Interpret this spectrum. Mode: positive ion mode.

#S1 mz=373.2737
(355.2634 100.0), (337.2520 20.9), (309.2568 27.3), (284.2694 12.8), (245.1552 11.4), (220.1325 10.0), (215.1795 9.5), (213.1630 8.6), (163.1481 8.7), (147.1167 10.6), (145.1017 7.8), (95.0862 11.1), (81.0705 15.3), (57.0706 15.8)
Ion C24H37O3+, likely [M+H]+ of C24H36O3; structure open. tR 808 s.

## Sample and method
Source given for the study: cereal vinegar sediment (food)
Mass spectrometer: Q Exactive HF-X
Method: positive mode, HSS T3, Q Exactive HF-X
Material: cereal vinegar sediment
Extract: 80% methanol
Study: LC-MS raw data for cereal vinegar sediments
